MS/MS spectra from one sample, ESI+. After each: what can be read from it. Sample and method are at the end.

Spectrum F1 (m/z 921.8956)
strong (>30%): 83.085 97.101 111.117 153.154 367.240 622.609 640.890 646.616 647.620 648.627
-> Likely formula C58H113NO5 ([M+NH4]+, ion C58H117N2O5+).
Possible structures for C58H113NO5 [M+NH4]+ (probability): CCCCCCCCCCCCCCCCCCCCCCCCC(O)C(CO)NC(=O)CCCCCCCC=CCCCCCOC(=O)CCCCCCCCCCCCCCC, p=0.14 | CCCCCCCCCCCCCCCCCCCCCC(=O)OCCCCCC=CCCCCCCCC(=O)NC(CO)C(O)CCCCCCCCCCCCCCCCCC, p=0.09 | CCCCCCCCCCCCCCCCCCCCCC(O)C(CO)NC(=O)CCCCCCCC=CCCCCCOC(=O)CCCCCCCCCCCCCCCCCC, p=0.08 | CCCCCCCCCCCCCCCCCCCCC(O)C(CO)NC(=O)CCCCCCCC=CCCCCCOC(=O)CCCCCCCCCCCCCCCCCCC, p=0.08 | CCCCCCCCCCCCCCCCCCCCC(=O)OCCCCCC=CCCCCCCCC(=O)NC(CO)C(O)CCCCCCCCCCCCCCCCCCC, p=0.06 | not listed, p=0.55
Annotated peaks: 83.085: C6H11+ | 97.101: C7H13+ | 111.117: C8H15+ | 622.609: C40H80NO3+ | 648.627: C42H82NO3+

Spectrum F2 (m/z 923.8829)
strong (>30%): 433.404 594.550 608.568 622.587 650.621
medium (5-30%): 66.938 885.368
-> Tentative composition C58H116NO6+.

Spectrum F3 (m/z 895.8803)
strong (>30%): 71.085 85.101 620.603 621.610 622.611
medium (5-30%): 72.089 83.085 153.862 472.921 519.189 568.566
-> No annotation.

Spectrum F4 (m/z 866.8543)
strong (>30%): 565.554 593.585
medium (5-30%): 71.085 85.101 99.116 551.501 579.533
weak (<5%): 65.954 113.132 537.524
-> Tentative composition C55H112NO5+.
Annotated peaks: 71.085: C5H11+ | 85.101: C6H13+ | 99.116: C7H15+ | 565.554: C37H73O3+ | 593.585: C39H77O3+

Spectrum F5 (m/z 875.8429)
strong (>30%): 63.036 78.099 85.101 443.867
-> Composition C57H111O5+; not identified further. This ion alone may not settle the call. Much of the strong signal is not assigned to this ion.

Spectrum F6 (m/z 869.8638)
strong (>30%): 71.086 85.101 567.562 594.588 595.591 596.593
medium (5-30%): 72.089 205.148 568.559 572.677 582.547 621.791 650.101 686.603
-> No confident match or formula.

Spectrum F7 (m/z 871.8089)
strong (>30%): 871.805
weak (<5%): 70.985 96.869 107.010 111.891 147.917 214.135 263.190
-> Tentative composition C55H108NaO5+. This ion alone may not settle the call.

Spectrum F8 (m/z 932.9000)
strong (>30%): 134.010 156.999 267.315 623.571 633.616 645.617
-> Tentative composition C60H118NO5+.

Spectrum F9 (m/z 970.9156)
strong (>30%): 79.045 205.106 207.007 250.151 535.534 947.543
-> Tentative composition C63H120NO5+. Much of the strong signal is not assigned to this ion.

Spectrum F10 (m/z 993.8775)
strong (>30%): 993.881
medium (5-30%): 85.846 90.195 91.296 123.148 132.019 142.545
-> Composition C63H118NaO6+; not identified further. This ion alone may not settle the call.

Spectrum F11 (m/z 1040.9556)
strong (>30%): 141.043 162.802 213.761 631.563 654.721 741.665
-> Tentative composition C67H126NO6+.

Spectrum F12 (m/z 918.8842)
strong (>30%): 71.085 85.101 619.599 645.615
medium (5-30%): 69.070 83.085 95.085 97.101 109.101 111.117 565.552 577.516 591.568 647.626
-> Likely formula C59H112O5 ([M+NH4]+, ion C59H116NO5+).
Annotated peaks: 69.070: C5H9+ | 71.085: C5H11+ | 83.085: C6H11+ | 85.101: C6H13+ | 95.085: C7H11+ | 97.101: C7H13+ | 109.101: C8H13+ | 111.117: C8H15+ | 565.552: C37H73O3+ | 577.516: C37H69O4+ | 591.568: C39H75O3+ | 619.599: C41H79O3+ | 645.615: C43H81O3+

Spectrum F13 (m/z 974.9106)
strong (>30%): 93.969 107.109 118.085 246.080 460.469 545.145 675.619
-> Tentative composition C62H120NO6+. Much of the strong signal is not assigned to this ion.

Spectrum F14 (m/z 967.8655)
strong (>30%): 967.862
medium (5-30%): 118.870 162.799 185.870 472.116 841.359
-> Composition C61H116NaO6+; not identified further. This ion alone may not settle the call.

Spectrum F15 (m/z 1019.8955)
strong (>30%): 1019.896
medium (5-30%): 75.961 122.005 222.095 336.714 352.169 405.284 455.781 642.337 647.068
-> Composition C65H120NaO6+; not identified further. This ion alone may not settle the call.

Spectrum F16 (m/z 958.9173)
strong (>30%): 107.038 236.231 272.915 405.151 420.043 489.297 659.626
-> Tentative composition C62H120NO5+.

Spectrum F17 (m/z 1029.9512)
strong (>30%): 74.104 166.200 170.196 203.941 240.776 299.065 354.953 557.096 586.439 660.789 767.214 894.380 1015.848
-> Composition C65H125N2O6+; not identified further. This ion alone may not settle the call. Much of the strong signal is not assigned to this ion.

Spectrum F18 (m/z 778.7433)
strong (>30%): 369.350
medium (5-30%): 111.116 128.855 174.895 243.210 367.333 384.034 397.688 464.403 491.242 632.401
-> [M+NH4]+ of C53H92O2; a weak lead is CCCCCC=CCC=CCCCCCCCCCCCCCC(=O)OC1CCC2(C)C(=CCC3C2CCC2(C)C(C(C)CCC(CC)C(C)C)CCC32)C1 or something close to it.
Annotated peaks: 111.116: C8H15+ | 243.210: C18H27+ | 369.350: C27H45+

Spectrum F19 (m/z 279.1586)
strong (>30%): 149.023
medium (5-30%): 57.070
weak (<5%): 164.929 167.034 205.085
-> [M+H]+ of C16H22O4; a weak lead is Dibutyl phthalate, CCCCOC(=O)c1ccccc1C(=O)OCCCC or something close to it. Class: Benzene and substituted derivatives.
Possible structures for C16H22O4 [M+H]+ (probability): Dibutyl phthalate, CCCCOC(=O)c1ccccc1C(=O)OCCCC, p=0.55 | Diisobutyl phthalate, CC(C)COC(=O)c1ccccc1C(=O)OCC(C)C, p=0.11 | not listed, p=0.34
Annotated peaks: 57.070: C4H9+ | 149.023: C8H5O3+

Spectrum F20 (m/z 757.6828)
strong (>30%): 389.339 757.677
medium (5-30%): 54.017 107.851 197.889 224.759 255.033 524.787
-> Composition C51H90NaO2+; not identified further. This ion alone may not settle the call. Much of the strong signal is not assigned to this ion.

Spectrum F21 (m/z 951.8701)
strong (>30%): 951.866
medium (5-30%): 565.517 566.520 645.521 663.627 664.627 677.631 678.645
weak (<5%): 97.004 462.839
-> Composition C61H116NaO5+; not identified further. This ion alone may not settle the call.

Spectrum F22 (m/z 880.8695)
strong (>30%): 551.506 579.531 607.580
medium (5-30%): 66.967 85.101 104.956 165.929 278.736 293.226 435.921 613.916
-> Tentative composition C56H114NO5+. Much of the strong signal is not assigned to this ion.

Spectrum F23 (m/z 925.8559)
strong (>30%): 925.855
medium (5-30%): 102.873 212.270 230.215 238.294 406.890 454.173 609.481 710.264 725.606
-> Tentative composition C59H114NaO5+. This ion alone may not settle the call.

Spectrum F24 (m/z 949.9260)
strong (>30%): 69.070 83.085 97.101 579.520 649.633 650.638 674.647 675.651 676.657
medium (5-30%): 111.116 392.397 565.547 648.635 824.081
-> Unassigned.

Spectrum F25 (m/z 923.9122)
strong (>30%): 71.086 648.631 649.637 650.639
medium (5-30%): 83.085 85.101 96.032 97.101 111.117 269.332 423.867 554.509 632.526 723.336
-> Unassigned.

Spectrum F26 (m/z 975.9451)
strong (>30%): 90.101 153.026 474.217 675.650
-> Tentative composition C62H123N2O5+. This ion alone may not settle the call.

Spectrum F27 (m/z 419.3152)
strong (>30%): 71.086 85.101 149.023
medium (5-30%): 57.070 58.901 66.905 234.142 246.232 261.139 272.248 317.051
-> Ranked ion formulas (unconfirmed): C26H43O4+, score 0.72. Top candidate: [M+H]+ of C26H42O4. Under C26H43O4+: peaks explained: 149.023 C8H5O3+, 85.101 C6H13+, 71.086 C5H11+, 57.070 C4H9+.

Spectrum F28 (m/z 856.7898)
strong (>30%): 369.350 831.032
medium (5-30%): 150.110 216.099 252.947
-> Likely the lipid CE 32:5 (C59H98O2, [M+NH4]+). Much of the strong signal is not assigned to this ion.

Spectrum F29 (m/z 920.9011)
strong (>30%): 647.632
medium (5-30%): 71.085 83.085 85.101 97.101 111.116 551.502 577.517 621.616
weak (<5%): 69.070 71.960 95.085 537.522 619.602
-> Likely formula C59H114O5 ([M+NH4]+, ion C59H118NO5+).
Annotated peaks: 69.070: C5H9+ | 71.085: C5H11+ | 83.085: C6H11+ | 85.101: C6H13+ | 95.085: C7H11+ | 97.101: C7H13+ | 111.116: C8H15+ | 551.502: C35H67O4+ | 621.616: C41H81O3+ | 647.632: C43H83O3+

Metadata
Sample origin: Homo sapiens
Mass spectrometer: Thermo Q Exactive Orbitrap
Study design: Lipidomics of CWR22res prostate cancer cells comparing empty-vector control with THEM6 overexpression. Part of a study of how THEM6 shapes lipid remodelling, especially ether lipids, in castration-resistant prostate cancer. Each line was run in three biological replicates with three injection sets.
Run details: genotype: THEM6 overexpression; strain: CWR22res; extract: butanol-methanol 1:1; material: prostate cancer cells; chromatography: Reversed phase; Acquity CSH C18 (100 x 2.1mm, 1.7um)
Data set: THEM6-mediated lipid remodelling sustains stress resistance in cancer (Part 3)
